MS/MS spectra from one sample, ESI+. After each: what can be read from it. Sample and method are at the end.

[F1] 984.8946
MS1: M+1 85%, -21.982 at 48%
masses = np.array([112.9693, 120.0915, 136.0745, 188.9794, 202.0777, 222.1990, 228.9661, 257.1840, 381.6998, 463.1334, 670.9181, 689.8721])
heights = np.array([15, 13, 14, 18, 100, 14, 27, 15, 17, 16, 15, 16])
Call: Likely formula C63H114O6 ([M+NH4]+, ion C63H118NO6+). RT 14.7 min. Energy setting: 23.

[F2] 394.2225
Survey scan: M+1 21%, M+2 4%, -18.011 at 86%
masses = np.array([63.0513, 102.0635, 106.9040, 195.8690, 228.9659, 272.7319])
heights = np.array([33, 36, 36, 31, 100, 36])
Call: Tentative composition C21H32NO6+. This scan alone may not settle the call. Some main peaks are unassigned, so the spectrum may be mixed. RT 14.7 min. Energy setting: 23.

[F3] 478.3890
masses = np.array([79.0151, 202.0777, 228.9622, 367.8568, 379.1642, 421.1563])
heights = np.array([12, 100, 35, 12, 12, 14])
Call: Tentative composition C29H52NO4+. The spectrum may be mixed. RT 14.7 min. Energy setting: 23.

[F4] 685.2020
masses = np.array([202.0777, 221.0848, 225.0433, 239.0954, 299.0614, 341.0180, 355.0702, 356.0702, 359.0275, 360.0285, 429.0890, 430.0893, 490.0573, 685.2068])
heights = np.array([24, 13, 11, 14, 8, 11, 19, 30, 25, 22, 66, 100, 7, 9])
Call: Reads as siloxane background ion. Estimated probability 0.95. The spectrum may be mixed. RT 14.7 min. Energy setting: 23.

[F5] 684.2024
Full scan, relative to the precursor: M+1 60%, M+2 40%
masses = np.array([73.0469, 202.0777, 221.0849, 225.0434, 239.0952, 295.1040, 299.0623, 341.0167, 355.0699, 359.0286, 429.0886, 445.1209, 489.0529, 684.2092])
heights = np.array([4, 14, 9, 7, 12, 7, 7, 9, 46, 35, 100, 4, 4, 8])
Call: Reads as siloxane background ion. Estimated probability 0.95. RT 14.7 min. Energy setting: 23.

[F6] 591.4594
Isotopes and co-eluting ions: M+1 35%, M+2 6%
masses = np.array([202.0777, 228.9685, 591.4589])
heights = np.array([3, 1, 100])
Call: Tentative composition C34H64NaO6+. This scan alone may not settle the call. RT 14.7 min. Energy setting: 23.

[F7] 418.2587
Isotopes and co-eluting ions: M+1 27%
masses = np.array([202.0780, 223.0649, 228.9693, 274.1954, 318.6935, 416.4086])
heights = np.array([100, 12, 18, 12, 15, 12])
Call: Tentative composition C24H36NO5+. Another ion of the same compound would help confirm this. Estimated probability 0.65. RT 14.7 min. Energy setting: 23.

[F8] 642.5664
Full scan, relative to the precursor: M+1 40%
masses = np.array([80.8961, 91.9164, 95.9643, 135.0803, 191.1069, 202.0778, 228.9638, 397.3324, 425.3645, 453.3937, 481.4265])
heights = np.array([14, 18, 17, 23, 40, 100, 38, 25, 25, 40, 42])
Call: Ion formula C38H76NO6+; adduct and structure open. RT 14.7 min. Energy setting: 23.

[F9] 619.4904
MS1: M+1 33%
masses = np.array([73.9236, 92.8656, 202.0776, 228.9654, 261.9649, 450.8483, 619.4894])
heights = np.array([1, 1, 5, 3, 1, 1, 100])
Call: Ion formula C36H68NaO6+; adduct and structure open. Another ion of the same compound would help confirm this. RT 14.7 min. Energy setting: 23.

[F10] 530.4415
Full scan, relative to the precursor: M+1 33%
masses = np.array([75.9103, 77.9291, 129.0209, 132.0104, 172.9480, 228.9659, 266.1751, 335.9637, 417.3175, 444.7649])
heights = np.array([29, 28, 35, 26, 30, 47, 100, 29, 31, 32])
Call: Ion formula C30H60NO6+; adduct and structure open. This scan alone may not settle the call. Some main peaks are unassigned, so the spectrum may be mixed. RT 14.7 min. Energy setting: 23.

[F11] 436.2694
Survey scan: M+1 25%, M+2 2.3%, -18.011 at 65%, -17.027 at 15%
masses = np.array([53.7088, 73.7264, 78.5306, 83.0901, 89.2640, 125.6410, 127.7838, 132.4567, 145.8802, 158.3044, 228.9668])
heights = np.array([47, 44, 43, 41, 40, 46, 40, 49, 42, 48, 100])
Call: Tentative composition C24H38NO6+. This scan alone may not settle the call. Some main peaks are unassigned, so the spectrum may be mixed. RT 14.7 min. Energy setting: 23.

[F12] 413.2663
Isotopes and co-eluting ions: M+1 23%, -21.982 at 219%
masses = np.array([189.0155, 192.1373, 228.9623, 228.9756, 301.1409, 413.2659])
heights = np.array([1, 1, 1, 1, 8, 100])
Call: Tentatively Diisooctyl phthalate, CC(C)CCCCCOC(=O)c1ccccc1C(=O)OCCCCCC(C)C or a related isomer (C24H38O4, [M+Na]+). Estimated probability 0.62. RT 14.8 min. Energy setting: 23.
Candidates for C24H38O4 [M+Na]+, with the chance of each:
  0.30 Dioctyl Phthalate, CCCCCCCCOC(=O)c1ccccc1C(=O)OCCCCCCCC
  0.17 Diisooctyl phthalate, CC(C)CCCCCOC(=O)c1ccccc1C(=O)OCCCCCC(C)C
  0.53 none of these

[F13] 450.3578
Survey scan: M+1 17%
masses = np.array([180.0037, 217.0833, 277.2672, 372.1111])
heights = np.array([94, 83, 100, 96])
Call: Tentative composition C27H48NO4+. This scan alone may not settle the call. Some main peaks are unassigned, so the spectrum may be mixed. RT 14.8 min. Energy setting: 23.

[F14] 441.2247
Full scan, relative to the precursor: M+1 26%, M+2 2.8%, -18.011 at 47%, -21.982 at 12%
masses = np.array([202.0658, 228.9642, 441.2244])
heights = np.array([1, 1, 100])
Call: Tentative composition C24H34NaO6+. Another ion of the same compound would help confirm this. RT 14.8 min. Energy setting: 23.

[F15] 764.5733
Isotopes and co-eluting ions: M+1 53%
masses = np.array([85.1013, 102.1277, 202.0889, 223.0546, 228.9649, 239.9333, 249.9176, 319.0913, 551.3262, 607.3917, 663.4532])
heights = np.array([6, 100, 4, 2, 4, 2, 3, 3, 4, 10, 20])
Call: No formula scored well. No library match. RT 14.8 min. Energy setting: 23.

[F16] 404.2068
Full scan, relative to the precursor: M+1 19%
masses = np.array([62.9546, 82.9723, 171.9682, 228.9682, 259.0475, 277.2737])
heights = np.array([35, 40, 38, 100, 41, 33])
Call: Tentative composition C22H30NO6+. This scan alone may not settle the call. Some main peaks are unassigned, so the spectrum may be mixed. RT 14.8 min. Energy setting: 23.

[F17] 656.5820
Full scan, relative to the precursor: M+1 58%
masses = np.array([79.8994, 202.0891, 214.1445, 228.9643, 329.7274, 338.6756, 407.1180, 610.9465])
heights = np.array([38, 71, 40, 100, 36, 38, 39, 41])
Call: Tentative composition C39H78NO6+. Some main peaks are unassigned, so the spectrum may be mixed. RT 14.8 min. Energy setting: 23.

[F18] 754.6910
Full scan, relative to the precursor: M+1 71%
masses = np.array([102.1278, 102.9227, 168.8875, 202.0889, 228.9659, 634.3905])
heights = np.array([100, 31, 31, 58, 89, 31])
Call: Tentative composition C46H92NO6+. Some main peaks are unassigned, so the spectrum may be mixed. RT 14.8 min. Energy setting: 23.

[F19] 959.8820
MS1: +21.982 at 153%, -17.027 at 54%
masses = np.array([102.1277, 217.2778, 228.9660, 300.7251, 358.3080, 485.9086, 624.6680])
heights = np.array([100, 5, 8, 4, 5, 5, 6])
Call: Tentative composition C61H116NO6+. The selected precursor is its M+1 isotope peak. Estimated probability 0.77. RT 14.8 min. Energy setting: 23.

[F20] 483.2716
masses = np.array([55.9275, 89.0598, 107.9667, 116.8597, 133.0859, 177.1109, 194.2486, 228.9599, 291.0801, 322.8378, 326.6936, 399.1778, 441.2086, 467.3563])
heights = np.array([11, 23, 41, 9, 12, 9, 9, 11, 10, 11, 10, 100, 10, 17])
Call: No formula scored well. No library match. RT 14.8 min. Energy setting: 23.

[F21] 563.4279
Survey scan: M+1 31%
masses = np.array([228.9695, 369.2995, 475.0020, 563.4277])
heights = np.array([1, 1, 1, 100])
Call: Tentative composition C32H60NaO6+. RT 14.9 min. Energy setting: 23.

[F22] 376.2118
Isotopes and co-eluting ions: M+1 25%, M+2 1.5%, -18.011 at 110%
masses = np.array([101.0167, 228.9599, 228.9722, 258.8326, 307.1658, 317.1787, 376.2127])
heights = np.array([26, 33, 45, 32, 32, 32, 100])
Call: Tentative composition C21H30NO5+. This scan alone may not settle the call. Some main peaks are unassigned, so the spectrum may be mixed. RT 14.9 min. Energy setting: 23.

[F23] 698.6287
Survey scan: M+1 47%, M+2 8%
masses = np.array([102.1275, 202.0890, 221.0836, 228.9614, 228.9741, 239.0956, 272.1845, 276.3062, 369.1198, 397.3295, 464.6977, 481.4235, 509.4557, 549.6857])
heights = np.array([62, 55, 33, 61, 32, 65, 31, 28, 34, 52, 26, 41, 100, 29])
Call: Ion formula C42H84NO6+; adduct and structure open. RT 14.9 min. Energy setting: 23.

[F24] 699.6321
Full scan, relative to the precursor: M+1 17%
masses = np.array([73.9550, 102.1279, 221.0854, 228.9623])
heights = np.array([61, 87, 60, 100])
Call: Ion formula C42H84NO6+; adduct and structure open. The selected precursor is its M+1 isotope peak. RT 14.9 min. Energy setting: 23.

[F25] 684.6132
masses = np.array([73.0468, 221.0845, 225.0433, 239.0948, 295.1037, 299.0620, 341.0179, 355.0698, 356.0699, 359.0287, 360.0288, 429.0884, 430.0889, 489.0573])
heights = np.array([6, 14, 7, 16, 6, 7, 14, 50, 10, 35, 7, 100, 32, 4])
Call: Reads as siloxane background ion. Estimated probability 0.95. The spectrum may be mixed. RT 14.9 min. Energy setting: 23.

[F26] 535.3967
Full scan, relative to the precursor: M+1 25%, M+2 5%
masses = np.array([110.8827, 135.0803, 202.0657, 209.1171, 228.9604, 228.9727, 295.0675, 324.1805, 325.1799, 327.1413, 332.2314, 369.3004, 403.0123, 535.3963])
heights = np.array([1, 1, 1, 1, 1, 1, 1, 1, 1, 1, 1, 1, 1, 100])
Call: Tentative composition C30H56NaO6+. Another ion of the same compound would help confirm this. RT 14.9 min. Energy setting: 23.

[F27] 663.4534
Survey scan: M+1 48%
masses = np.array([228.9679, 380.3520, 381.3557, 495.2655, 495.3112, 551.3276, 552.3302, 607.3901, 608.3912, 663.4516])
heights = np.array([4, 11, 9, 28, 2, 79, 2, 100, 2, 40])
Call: Precursor loses C4H8 to 607.3901. [M+H]+ of C42H63O4P, probably Tris(2,4-di-tert-butylphenyl)phosphate, CC(C)(C)c1ccc(OP(=O)(Oc2ccc(C(C)(C)C)cc2C(C)(C)C)Oc2ccc(C(C)(C)C)cc2C(C)(C)C)c(C(C)(C)C)c1. Likely class: Organic phosphoric acids and derivatives. Estimated probability 0.78. RT 15.0 min. Energy setting: 23.
Candidates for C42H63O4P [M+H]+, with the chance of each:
  0.78 Tris(2,4-di-tert-butylphenyl)phosphate, CC(C)(C)c1ccc(OP(=O)(Oc2ccc(C(C)(C)C)cc2C(C)(C)C)Oc2ccc(C(C)(C)C)cc2C(C)(C)C)c(C(C)(C)C)c1
  0.22 none of these

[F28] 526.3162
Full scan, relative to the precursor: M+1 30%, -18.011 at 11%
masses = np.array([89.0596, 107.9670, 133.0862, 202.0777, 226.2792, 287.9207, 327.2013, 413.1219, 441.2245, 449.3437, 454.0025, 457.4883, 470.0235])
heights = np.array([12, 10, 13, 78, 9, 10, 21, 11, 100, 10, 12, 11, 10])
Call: No formula scored well. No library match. RT 15.0 min. Energy setting: 23.

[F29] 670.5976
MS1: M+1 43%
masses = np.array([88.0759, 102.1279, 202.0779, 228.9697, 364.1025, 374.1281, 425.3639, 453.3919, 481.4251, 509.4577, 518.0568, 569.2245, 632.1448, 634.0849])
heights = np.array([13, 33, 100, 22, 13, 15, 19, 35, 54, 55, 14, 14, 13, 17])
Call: Ion formula C40H80NO6+; adduct and structure open. RT 15.0 min. Energy setting: 23.

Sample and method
Species: Homo sapiens
Instrument: Thermo Orbitrap Exploris 240
Sample metadata: time: 48 hours post infection; strain: HFF-hTERT fibroblasts; material: cultured fibroblast cells; treatment: mock infection; chromatography: Reversed phase; Phenomenex Kinetex C18 (100 x 2.1mm,2.6um); sample source: Primary human fibroblast cells (HFF)
Data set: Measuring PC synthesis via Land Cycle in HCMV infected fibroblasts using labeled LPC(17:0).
